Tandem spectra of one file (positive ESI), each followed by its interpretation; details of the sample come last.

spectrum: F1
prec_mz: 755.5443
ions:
  221.1080: 26
  349.2700: 70  # C20H38NaO3+
  371.2540: 872  # C22H36NaO3+
  371.3067: 26
  372.2584: 236
  373.2592: 78
  375.2496: 37
  387.2494: 29
  388.2550: 30
  389.2638: 999  # C22H38NaO4+
  390.2679: 329
  391.2784: 78
  393.2034: 28
  393.2374: 42  # C24H34NaO3+
  399.2508: 40
  403.2803: 41  # C23H40NaO4+
  407.2220: 38
  411.2499: 48
Annotation: Tentative composition C44H76NaO8+. (p = 0.51). Retention 6.9 min.

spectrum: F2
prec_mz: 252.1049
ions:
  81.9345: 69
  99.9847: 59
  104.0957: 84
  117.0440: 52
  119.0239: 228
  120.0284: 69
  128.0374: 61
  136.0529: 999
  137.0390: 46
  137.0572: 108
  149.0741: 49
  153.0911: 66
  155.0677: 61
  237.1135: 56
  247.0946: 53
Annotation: Ranked ion formulas (unconfirmed): C13H18NO2S+ (score 0.20, explains 36%). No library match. Retention 0.3 min.

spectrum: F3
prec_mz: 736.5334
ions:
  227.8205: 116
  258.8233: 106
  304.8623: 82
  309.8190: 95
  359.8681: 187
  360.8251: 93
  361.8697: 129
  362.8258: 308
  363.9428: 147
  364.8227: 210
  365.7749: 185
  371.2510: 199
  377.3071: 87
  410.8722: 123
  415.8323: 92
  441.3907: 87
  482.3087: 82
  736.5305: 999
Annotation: Ion formula C40H75NNaO9+; adduct and structure open. Another ion of the same compound would help confirm this. Some main peaks are unassigned, so the spectrum may be mixed. Retention 9.4 min.

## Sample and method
Organism: Porites
Mass spectrometer: maXis
Study design: Coral (Porites) samples were collected to allow 3D visualization of the coral metabolome.
Material: coral tissue
Study: 3D Coral Metabolomics
